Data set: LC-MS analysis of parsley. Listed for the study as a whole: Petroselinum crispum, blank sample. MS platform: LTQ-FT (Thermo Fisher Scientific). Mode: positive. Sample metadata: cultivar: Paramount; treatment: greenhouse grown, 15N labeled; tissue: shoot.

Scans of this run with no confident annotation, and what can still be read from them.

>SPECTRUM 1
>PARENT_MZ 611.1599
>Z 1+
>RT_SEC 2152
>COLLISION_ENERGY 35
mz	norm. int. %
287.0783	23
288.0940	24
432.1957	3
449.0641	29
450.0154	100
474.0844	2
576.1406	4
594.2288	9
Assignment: Best ion formula, uncertain: C27H31O16+. A better scan would help confirm this. Much of the strong signal is not assigned to this ion.

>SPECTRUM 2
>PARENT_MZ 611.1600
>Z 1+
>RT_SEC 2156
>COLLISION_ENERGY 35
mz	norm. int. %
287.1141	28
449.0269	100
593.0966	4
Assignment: Ion formula C27H31O16+; adduct and structure open. A better scan would help confirm this. Much of the strong signal is not assigned to this ion.

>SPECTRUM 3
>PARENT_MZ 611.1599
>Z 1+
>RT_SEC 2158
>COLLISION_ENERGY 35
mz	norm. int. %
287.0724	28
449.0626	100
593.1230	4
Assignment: Ion formula C27H31O16+; adduct and structure open. A better scan would help confirm this. Much of the strong signal is not assigned to this ion.

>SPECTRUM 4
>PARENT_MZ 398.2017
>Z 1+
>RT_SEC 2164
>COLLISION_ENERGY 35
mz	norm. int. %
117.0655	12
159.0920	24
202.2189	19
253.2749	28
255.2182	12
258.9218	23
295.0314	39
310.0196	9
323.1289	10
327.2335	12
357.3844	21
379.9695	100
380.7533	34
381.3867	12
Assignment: No confident formula. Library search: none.

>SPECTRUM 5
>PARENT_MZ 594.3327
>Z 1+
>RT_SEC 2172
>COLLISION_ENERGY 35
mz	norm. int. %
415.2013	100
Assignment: Formula candidates: C37H44N3O4+ (score 0.29, explains 88%). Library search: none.

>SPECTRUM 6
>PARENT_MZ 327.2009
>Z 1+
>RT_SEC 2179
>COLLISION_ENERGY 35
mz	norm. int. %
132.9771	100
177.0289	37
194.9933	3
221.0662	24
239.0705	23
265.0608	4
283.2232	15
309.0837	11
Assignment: Best ion formula, uncertain: C14H31O8+. Much of the strong signal is not assigned to this ion.

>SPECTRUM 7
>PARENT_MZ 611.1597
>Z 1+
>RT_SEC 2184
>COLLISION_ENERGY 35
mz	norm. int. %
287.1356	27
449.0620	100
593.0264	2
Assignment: Best ion formula, uncertain: C27H31O16+. A better scan would help confirm this. Much of the strong signal is not assigned to this ion.

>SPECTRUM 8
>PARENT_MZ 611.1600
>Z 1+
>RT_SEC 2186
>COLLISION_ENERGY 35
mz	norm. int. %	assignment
287.0766	25	C12H15O8+
449.0557	100	C16H17O15+
Assignment: Best ion formula, uncertain: C27H31O16+.
Ranked candidates for C27H30O16 [M+H]+: RUTIN, CC1OC(OCC2OC(Oc3c(-c4ccc(O)c(O)c4)oc4cc(O)cc(O)c4c3=O)C(O)C(O)C2O)C(O)C(O)C1O: 9% | Cyanidin-3,5-di-O-glucoside, [O-]c1cc(-c2[o+]c3cc(O)cc(OC4OC(CO)C(O)C(O)C4O)c3cc2OC2OC(CO)C(O)C(O)C2O)ccc1O: 4% | other: 87%

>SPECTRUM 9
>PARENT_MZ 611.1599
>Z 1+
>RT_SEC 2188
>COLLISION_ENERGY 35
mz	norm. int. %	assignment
287.1171	13
288.1563	18
449.1067	34	C21H21O11+
450.0623	100	C16H18O15+•
594.1773	6
Assignment: Best ion formula, uncertain: C27H31O16+.

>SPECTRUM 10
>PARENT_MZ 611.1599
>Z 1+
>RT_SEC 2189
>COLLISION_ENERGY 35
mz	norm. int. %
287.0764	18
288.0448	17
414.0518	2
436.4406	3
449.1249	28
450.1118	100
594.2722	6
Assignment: Ion formula C27H31O16+; adduct and structure open. A better scan would help confirm this.

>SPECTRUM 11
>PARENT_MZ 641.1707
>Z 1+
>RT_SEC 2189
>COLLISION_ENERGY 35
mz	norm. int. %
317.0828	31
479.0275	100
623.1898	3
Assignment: Best ion formula, uncertain: C28H33O17+. A better scan would help confirm this.

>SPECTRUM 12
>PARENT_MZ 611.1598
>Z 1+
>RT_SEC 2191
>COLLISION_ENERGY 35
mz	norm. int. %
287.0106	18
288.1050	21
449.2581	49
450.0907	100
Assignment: Ion formula C27H31O16+; adduct and structure open. A better scan would help confirm this.

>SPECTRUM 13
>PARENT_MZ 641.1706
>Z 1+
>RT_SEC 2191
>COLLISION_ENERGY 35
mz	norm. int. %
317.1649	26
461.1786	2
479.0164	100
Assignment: Best ion formula, uncertain: C28H33O17+. A better scan would help confirm this. Much of the strong signal is not assigned to this ion.

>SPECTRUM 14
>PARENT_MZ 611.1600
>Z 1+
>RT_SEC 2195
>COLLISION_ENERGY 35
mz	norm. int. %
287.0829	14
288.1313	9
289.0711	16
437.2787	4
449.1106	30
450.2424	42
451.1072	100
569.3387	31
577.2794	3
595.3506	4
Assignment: Best ion formula, uncertain: C27H31O16+.

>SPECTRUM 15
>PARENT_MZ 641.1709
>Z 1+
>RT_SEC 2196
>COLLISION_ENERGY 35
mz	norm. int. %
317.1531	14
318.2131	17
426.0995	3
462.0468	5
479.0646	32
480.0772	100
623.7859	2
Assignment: Ion formula C28H33O17+; adduct and structure open. A better scan would help confirm this.

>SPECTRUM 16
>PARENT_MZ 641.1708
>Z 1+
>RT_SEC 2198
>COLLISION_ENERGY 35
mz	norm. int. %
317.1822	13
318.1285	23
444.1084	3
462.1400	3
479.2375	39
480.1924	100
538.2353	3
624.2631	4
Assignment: Ion formula C28H33O17+; adduct and structure open. A better scan would help confirm this. Much of the strong signal is not assigned to this ion.

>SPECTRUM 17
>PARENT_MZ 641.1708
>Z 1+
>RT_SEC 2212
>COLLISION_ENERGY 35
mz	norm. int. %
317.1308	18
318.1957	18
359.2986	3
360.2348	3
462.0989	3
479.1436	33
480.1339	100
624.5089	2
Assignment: Best ion formula, uncertain: C28H33O17+. A better scan would help confirm this.

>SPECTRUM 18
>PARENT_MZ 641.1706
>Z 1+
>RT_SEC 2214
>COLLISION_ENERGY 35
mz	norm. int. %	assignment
317.1086	24	C10H21O11+
479.0656	100	C17H19O16+
Assignment: Best ion formula, uncertain: C28H33O17+. A better scan would help confirm this.
Ranked candidates: Petunidin 3,5-O-diglucoside, COc1cc(-c2[o+]c3cc(O)cc(OC4OC(CO)C(O)C(O)C4O)c3cc2OC2OC(CO)C(O)C(O)C2O)cc(O)c1O as [M]+: 7% | COc1cc(-c2oc3cc(O)cc(O)c3c(=O)c2OC2OC(CO)C(O)C(O)C2O)ccc1OC1OC(O)C(O)C(O)C1CO as [M+H]+: 4% | other: 89%

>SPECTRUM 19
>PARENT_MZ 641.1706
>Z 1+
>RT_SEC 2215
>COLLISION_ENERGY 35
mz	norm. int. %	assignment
317.1430	24
479.0452	100	C20H15O14+
Assignment: Best ion formula, uncertain: C28H33O17+.

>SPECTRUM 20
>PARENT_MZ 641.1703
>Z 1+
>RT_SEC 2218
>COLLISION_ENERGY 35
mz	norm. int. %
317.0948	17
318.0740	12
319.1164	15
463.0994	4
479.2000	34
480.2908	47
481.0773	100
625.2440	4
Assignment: Best ion formula, uncertain: C28H33O17+. A better scan would help confirm this. Much of the strong signal is not assigned to this ion.

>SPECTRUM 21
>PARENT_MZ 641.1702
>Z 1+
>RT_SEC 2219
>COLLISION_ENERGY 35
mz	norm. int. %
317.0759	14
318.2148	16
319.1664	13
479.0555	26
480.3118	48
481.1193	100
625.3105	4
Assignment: Best ion formula, uncertain: C28H33O17+. A better scan would help confirm this.

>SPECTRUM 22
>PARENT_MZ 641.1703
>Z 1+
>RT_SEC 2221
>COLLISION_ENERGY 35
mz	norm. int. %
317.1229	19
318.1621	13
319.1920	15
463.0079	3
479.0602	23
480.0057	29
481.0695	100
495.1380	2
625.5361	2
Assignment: Best ion formula, uncertain: C28H33O17+. A better scan would help confirm this. Much of the strong signal is not assigned to this ion.

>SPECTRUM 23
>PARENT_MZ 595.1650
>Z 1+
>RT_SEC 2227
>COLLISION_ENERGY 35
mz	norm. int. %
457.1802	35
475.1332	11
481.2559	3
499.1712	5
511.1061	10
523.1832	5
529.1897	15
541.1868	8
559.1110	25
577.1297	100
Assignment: Best ion formula, uncertain: C27H31O15+. A better scan would help confirm this. Much of the strong signal is not assigned to this ion.

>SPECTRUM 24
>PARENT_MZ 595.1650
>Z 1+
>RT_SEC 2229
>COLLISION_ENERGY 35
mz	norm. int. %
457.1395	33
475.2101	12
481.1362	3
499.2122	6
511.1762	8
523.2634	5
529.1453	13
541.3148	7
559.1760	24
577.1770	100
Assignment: Best ion formula, uncertain: C27H31O15+. A better scan would help confirm this. Much of the strong signal is not assigned to this ion.

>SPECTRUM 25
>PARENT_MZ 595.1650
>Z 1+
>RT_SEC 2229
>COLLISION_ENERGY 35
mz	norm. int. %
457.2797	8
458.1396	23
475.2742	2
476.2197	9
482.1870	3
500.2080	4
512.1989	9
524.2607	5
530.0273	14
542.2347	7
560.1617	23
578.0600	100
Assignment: Best ion formula, uncertain: C27H31O15+. A better scan would help confirm this. Much of the strong signal is not assigned to this ion.

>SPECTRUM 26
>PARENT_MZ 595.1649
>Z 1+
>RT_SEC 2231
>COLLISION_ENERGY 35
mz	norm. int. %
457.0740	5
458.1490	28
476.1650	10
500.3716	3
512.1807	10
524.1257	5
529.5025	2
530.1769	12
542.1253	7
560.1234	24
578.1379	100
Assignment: Best ion formula, uncertain: C27H31O15+. A better scan would help confirm this.

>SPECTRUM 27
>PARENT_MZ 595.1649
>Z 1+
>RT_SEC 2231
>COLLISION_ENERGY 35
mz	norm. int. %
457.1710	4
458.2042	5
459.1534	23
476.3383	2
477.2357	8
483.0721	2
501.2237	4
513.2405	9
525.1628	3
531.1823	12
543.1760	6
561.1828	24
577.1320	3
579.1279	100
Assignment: Best ion formula, uncertain: C27H31O15+. A better scan would help confirm this. Much of the strong signal is not assigned to this ion.

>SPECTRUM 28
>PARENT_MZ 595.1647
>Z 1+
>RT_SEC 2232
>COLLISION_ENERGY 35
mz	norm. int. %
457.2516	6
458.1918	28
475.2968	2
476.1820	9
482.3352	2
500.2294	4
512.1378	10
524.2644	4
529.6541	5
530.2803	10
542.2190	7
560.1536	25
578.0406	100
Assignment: Best ion formula, uncertain: C27H31O15+. Much of the strong signal is not assigned to this ion.

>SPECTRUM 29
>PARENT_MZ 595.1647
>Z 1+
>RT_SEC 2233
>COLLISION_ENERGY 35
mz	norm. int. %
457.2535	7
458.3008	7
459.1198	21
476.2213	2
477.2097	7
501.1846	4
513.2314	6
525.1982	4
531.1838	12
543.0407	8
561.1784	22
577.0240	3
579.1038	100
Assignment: Best ion formula, uncertain: C27H31O15+. A better scan would help confirm this. Much of the strong signal is not assigned to this ion.
